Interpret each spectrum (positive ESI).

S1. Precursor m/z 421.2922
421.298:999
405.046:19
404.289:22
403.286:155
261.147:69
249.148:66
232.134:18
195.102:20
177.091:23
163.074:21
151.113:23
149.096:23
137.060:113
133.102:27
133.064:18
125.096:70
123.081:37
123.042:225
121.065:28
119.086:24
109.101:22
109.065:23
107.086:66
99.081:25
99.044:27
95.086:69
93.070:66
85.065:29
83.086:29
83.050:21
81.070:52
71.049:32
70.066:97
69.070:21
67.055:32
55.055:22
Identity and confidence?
Small ions: 149.096 C10H13O+, 137.060 C8H9O2+, 133.102 C10H13+, 125.096 C8H13O+, 123.081 C8H11O+, 121.065 C8H9O+, 119.086 C9H11+, 109.101 C8H13+, 109.065 C7H9O+, 107.086 C8H11+, 99.081 C6H11O+, 99.044 C5H7O2+, 95.086 C7H11+, 93.070 C7H9+, 85.065 C5H9O+, 83.086 C6H11+, 83.050 C5H7O+, 81.070 C6H9+, 71.049 C4H7O+, 70.066 C4H8N+, 69.070 C5H9+, 67.055 C5H7+, 55.055 C4H7+. Possible markers: 70.066 (proline immonium). RT = 285 s

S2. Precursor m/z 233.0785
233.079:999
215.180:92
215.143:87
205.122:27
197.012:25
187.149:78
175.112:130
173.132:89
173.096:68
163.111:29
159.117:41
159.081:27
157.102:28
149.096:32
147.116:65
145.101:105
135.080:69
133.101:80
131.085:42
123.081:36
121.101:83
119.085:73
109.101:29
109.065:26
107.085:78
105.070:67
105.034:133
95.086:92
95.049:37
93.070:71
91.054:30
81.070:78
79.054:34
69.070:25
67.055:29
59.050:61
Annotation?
Tentative composition C11H14NaO4+. Confidence 0.59. RT = 285 s.
Fragment ions: 59.050 C3H7O+; 67.055 C5H7+; 69.070 C5H9+; 79.054 C6H7+; 81.070 C6H9+; 91.054 C7H7+; 93.070 C7H9+; 95.049 C6H7O+; 95.086 C7H11+; 105.034 C7H5O+; 105.070 C8H9+; 107.085 C8H11+; 109.065 C7H9O+; 109.101 C8H13+; 119.085 C9H11+; 121.101 C9H13+; 123.081 C8H11O+; 131.085 C10H11+; 135.080 C9H11O+; 149.096 C10H13O+; 159.081 C11H11O+; 233.079 C11H14NaO4+ (precursor)

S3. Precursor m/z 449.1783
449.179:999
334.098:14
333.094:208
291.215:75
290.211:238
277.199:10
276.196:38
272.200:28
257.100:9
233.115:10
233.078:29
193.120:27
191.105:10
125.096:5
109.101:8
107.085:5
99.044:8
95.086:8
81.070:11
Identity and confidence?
Tentative composition C21H30NaO9+. A better scan would help confirm this. RT = 286 s

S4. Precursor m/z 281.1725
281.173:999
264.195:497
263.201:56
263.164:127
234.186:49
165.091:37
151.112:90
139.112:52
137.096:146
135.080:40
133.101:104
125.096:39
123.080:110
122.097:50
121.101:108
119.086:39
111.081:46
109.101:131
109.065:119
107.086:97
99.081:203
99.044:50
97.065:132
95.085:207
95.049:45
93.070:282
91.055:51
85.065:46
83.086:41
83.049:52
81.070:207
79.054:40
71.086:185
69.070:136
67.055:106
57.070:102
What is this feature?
Ion formula C14H26NaO4+; adduct and structure open. A better scan would help confirm this. Confidence 0.90. RT = 287 s.
Chance of each structure for C14H26O4 [M+Na]+: Tetradecanedioic acid, O=C(O)CCCCCCCCCCCCC(=O)O: 14%; something else: 86%
Fragment ions: 57.070 C4H9+; 67.055 C5H7+; 69.070 C5H9+; 71.086 C5H11+; 79.054 C6H7+; 81.070 C6H9+; 83.049 C5H7O+; 83.086 C6H11+; 85.065 C5H9O+; 91.055 C7H7+; 93.070 C7H9+; 95.049 C6H7O+; 95.085 C7H11+; 97.065 C6H9O+; 99.044 C5H7O2+; 99.081 C6H11O+; 107.086 C8H11+; 109.065 C7H9O+; 109.101 C8H13+; 111.081 C7H11O+; 119.086 C9H11+; 121.101 C9H13+; 123.080 C8H11O+; 125.096 C8H13O+; 133.101 C10H13+; 135.080 C9H11O+; 137.096 C9H13O+; 139.112 C9H15O+; 151.112 C10H15O+; 281.173 C14H26NaO4+ (precursor)

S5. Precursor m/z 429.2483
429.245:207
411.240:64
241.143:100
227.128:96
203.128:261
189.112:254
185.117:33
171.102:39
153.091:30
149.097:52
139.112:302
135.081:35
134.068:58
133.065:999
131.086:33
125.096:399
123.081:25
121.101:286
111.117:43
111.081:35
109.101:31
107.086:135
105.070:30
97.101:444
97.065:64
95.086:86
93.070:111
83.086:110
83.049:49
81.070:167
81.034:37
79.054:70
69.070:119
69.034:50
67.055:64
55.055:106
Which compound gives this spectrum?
Ion formula C22H37O8+; adduct and structure open. A better scan would help confirm this. Confidence 0.96. RT = 288 s.
Fragment ions: 55.055 C4H7+; 67.055 C5H7+; 69.034 C4H5O+; 69.070 C5H9+; 79.054 C6H7+; 81.070 C6H9+; 83.049 C5H7O+; 83.086 C6H11+; 93.070 C7H9+; 95.086 C7H11+; 97.065 C6H9O+; 97.101 C7H13+; 107.086 C8H11+; 111.117 C8H15+; 121.101 C9H13+; 125.096 C8H13O+; 133.065 C9H9O+; 139.112 C9H15O+; 149.097 C10H13O+; 189.112 C9H17O4+; 203.128 C10H19O4+; 227.128 C12H19O4+; 241.143 C13H21O4+; 429.245 C22H37O8+ (precursor)

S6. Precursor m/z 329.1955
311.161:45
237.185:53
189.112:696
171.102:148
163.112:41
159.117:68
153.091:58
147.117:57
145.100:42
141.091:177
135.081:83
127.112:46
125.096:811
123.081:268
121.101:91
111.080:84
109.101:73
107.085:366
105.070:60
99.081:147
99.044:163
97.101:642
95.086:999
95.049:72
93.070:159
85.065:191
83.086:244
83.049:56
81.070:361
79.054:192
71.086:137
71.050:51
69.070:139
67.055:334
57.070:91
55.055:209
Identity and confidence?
Ion C17H29O6+, likely [M+H]+ of C17H28O6; structure open. Confidence 0.79. RT = 288 s.
Fragment ions: 55.055 C4H7+; 57.070 C4H9+; 67.055 C5H7+; 69.070 C5H9+; 71.050 C4H7O+; 71.086 C5H11+; 79.054 C6H7+; 81.070 C6H9+; 83.049 C5H7O+; 83.086 C6H11+; 85.065 C5H9O+; 93.070 C7H9+; 95.049 C6H7O+; 95.086 C7H11+; 97.101 C7H13+; 99.044 C5H7O2+; 99.081 C6H11O+; 105.070 C8H9+; 107.085 C8H11+; 109.101 C8H13+; 111.080 C7H11O+; 121.101 C9H13+; 123.081 C8H11O+; 125.096 C8H13O+; 127.112 C8H15O+; 135.081 C9H11O+; 141.091 C8H13O2+; 145.100 C11H13+; 147.117 C11H15+; 153.091 C9H13O2+; 159.117 C12H15+; 163.112 C11H15O+; 171.102 C9H15O3+; 189.112 C9H17O4+; 237.185 C15H25O2+

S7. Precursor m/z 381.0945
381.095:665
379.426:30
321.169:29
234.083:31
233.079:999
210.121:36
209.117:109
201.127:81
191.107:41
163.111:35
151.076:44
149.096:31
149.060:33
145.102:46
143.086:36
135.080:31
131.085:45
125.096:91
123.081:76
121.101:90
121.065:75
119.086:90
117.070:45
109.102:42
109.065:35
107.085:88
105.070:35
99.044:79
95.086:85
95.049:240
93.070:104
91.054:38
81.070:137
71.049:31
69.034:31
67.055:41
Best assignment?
Tentative formulas, best first: C14H22O10P+ 0.67; C19H18NaO7+ 0.20. Assuming C14H22O10P+: fragments: 233.079 C6H18O7P+, 209.117 C12H17O3+, 201.127 C14H17O+, 191.107 C12H15O2+, 151.076 C9H11O2+, 145.102 C11H13+, 131.085 C10H11+, 125.096 C8H13O+, 123.081 C8H11O+, 121.101 C9H13+, 121.065 C8H9O+, 119.086 C9H11+, 117.070 C9H9+, 109.102 C8H13+, 107.085 C8H11+, 99.044 C5H7O2+, 95.086 C7H11+, 95.049 C6H7O+, 93.070 C7H9+, 81.070 C6H9+, 67.055 C5H7+. RT = 289 s

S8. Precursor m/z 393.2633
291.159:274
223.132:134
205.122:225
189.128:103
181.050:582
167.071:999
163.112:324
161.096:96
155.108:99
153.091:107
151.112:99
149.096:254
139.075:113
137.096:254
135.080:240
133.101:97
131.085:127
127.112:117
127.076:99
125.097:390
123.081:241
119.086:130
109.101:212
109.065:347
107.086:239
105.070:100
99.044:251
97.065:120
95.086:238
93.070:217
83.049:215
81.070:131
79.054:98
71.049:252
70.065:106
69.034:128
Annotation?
Small ions: 163.112 C11H15O+, 151.112 C10H15O+, 149.096 C10H13O+, 137.096 C9H13O+, 135.080 C9H11O+, 133.101 C10H13+, 131.085 C10H11+, 127.112 C8H15O+, 127.076 C7H11O2+, 125.097 C8H13O+, 123.081 C8H11O+, 119.086 C9H11+, 109.101 C8H13+, 109.065 C7H9O+, 107.086 C8H11+, 105.070 C8H9+, 99.044 C5H7O2+, 97.065 C6H9O+, 95.086 C7H11+, 93.070 C7H9+, 83.049 C5H7O+, 81.070 C6H9+, 79.054 C6H7+, 71.049 C4H7O+, 70.065 C4H8N+, 69.034 C4H5O+. RT = 290 s

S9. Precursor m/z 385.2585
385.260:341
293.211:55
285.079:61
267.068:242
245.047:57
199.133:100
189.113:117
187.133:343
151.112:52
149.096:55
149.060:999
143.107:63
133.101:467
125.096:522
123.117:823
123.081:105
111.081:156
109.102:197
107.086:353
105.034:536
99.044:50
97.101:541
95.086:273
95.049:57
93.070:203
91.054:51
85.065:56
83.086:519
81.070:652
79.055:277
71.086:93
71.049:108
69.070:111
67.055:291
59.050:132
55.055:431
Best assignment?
Tentative composition C21H37O6+. Confidence 0.81. RT = 291 s.
Fragment ions: 55.055 C4H7+; 59.050 C3H7O+; 67.055 C5H7+; 69.070 C5H9+; 71.049 C4H7O+; 71.086 C5H11+; 79.055 C6H7+; 81.070 C6H9+; 83.086 C6H11+; 85.065 C5H9O+; 91.054 C7H7+; 93.070 C7H9+; 95.049 C6H7O+; 95.086 C7H11+; 97.101 C7H13+; 99.044 C5H7O2+; 105.034 C7H5O+; 107.086 C8H11+; 109.102 C8H13+; 111.081 C7H11O+; 123.081 C8H11O+; 123.117 C9H15+; 125.096 C8H13O+; 133.101 C10H13+; 143.107 C8H15O2+; 149.060 C9H9O2+; 149.096 C10H13O+; 151.112 C10H15O+; 187.133 C10H19O3+; 189.113 C9H17O4+; 199.133 C11H19O3+; 293.211 C18H29O3+; 385.260 C21H37O6+ (precursor)

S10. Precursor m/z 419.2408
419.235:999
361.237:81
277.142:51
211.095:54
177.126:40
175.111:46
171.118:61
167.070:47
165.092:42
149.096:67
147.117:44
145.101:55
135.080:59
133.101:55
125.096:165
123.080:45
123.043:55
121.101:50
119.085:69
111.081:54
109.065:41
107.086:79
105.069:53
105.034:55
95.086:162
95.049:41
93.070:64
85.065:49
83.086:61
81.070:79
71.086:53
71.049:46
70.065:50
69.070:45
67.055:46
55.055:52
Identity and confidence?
Small ions: 171.118 C13H15+, 165.092 C10H13O2+, 149.096 C10H13O+, 147.117 C11H15+, 145.101 C11H13+, 135.080 C9H11O+, 133.101 C10H13+, 125.096 C8H13O+, 123.080 C8H11O+, 121.101 C9H13+, 119.085 C9H11+, 111.081 C7H11O+, 109.065 C7H9O+, 107.086 C8H11+, 105.069 C8H9+, 95.086 C7H11+, 93.070 C7H9+, 85.065 C5H9O+, 83.086 C6H11+, 81.070 C6H9+, 71.086 C5H11+, 71.049 C4H7O+, 70.065 C4H8N+, 69.070 C5H9+, 67.055 C5H7+, 55.055 C4H7+. Possible markers: 70.065 (proline immonium). RT = 291 s

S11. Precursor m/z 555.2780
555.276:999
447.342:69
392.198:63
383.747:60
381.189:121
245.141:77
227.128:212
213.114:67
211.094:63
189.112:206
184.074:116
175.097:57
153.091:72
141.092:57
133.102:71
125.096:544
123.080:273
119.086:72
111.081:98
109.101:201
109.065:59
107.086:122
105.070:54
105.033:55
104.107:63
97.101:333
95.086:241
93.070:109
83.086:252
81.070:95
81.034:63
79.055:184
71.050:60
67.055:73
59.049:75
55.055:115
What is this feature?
Small ions: 141.092 C8H13O2+, 133.102 C10H13+, 125.096 C8H13O+, 123.080 C8H11O+, 119.086 C9H11+, 111.081 C7H11O+, 109.101 C8H13+, 109.065 C7H9O+, 107.086 C8H11+, 105.070 C8H9+, 104.107 C5H14NO+, 97.101 C7H13+, 95.086 C7H11+, 93.070 C7H9+, 83.086 C6H11+, 81.070 C6H9+, 81.034 C5H5O+, 79.055 C6H7+, 71.050 C4H7O+, 67.055 C5H7+, 59.049 C3H7O+, 55.055 C4H7+. RT = 292 s

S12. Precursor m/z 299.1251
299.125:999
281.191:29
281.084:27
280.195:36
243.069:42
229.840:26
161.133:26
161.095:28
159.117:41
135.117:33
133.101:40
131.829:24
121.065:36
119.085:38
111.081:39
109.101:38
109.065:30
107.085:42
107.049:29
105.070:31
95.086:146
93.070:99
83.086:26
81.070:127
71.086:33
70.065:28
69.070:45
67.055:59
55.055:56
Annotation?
Small ions: 159.117 C12H15+, 135.117 C10H15+, 133.101 C10H13+, 121.065 C8H9O+, 119.085 C9H11+, 111.081 C7H11O+, 109.101 C8H13+, 109.065 C7H9O+, 107.085 C8H11+, 107.049 C7H7O+, 105.070 C8H9+, 95.086 C7H11+, 93.070 C7H9+, 83.086 C6H11+, 81.070 C6H9+, 71.086 C5H11+, 70.065 C4H8N+, 69.070 C5H9+, 67.055 C5H7+, 55.055 C4H7+. Possible markers: 70.065 (proline immonium). RT = 293 s

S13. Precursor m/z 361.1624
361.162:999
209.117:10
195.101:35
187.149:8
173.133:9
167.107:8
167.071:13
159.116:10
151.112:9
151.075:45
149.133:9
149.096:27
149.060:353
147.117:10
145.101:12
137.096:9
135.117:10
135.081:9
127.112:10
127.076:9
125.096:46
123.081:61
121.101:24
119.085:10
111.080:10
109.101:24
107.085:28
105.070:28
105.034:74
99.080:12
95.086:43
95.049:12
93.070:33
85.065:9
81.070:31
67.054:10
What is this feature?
Ion C18H26NaO6+, likely [M+Na]+ of C18H26O6; structure open. A better scan would help confirm this. Confidence 0.75. RT = 294 s.
Fragment ions: 81.070 C6H9+; 93.070 C7H9+; 95.086 C7H11+; 105.034 C7H5O+; 105.070 C8H9+; 107.085 C8H11+; 109.101 C8H13+; 121.101 C9H13+; 123.081 C8H11O+; 125.096 C8H13O+; 149.060 C9H9O2+; 149.096 C10H13O+; 151.075 C9H11O2+; 195.101 C11H15O3+; 361.162 C18H26NaO6+ (precursor)

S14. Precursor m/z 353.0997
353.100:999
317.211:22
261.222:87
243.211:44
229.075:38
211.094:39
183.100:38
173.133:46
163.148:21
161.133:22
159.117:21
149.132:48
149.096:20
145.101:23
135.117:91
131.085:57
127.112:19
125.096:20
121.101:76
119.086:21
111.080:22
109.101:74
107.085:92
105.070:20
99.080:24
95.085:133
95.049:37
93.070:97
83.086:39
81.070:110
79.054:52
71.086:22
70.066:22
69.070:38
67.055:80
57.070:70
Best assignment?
Small ions: 159.117 C12H15+, 149.132 C11H17+, 145.101 C11H13+, 135.117 C10H15+, 131.085 C10H11+, 127.112 C8H15O+, 125.096 C8H13O+, 121.101 C9H13+, 119.086 C9H11+, 111.080 C7H11O+, 109.101 C8H13+, 107.085 C8H11+, 105.070 C8H9+, 99.080 C6H11O+, 95.085 C7H11+, 95.049 C6H7O+, 93.070 C7H9+, 83.086 C6H11+, 81.070 C6H9+, 79.054 C6H7+, 71.086 C5H11+, 70.066 C4H8N+, 69.070 C5H9+, 67.055 C5H7+, 57.070 C4H9+. Possible markers: 70.066 (proline immonium). RT = 295 s

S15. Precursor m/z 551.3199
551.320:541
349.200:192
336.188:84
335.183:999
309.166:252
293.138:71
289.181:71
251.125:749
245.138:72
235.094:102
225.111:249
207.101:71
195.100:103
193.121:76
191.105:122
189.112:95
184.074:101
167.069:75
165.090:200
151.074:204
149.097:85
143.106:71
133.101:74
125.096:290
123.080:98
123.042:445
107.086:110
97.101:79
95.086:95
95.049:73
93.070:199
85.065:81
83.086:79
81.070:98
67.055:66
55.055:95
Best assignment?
Small ions: 149.097 C10H13O+, 133.101 C10H13+, 125.096 C8H13O+, 123.080 C8H11O+, 107.086 C8H11+, 97.101 C7H13+, 95.086 C7H11+, 95.049 C6H7O+, 93.070 C7H9+, 85.065 C5H9O+, 83.086 C6H11+, 81.070 C6H9+, 67.055 C5H7+, 55.055 C4H7+. RT = 296 s

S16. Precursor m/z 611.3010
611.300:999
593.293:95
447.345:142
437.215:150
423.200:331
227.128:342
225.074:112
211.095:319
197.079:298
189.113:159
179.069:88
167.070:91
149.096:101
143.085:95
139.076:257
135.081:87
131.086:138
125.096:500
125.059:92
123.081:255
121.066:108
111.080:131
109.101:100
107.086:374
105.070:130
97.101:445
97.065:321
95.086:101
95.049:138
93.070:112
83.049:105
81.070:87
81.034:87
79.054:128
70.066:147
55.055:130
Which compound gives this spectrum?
Neutral losses: H2O to 593.293. Small ions: 149.096 C10H13O+, 143.085 C11H11+, 139.076 C8H11O2+, 135.081 C9H11O+, 131.086 C10H11+, 125.096 C8H13O+, 123.081 C8H11O+, 111.080 C7H11O+, 109.101 C8H13+, 107.086 C8H11+, 105.070 C8H9+, 97.101 C7H13+, 97.065 C6H9O+, 95.086 C7H11+, 95.049 C6H7O+, 93.070 C7H9+, 83.049 C5H7O+, 81.070 C6H9+, 81.034 C5H5O+, 79.054 C6H7+, 70.066 C4H8N+, 55.055 C4H7+. Possible markers: 70.066 (proline immonium). RT = 297 s

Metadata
Mass spectrometer: Q Exactive
Method: C18 RP-UHPLC Q Exactive positive
Run type: blank
Project: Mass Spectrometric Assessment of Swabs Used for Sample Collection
Tags: Swab, metabolomics, GNPS, feces
Accession: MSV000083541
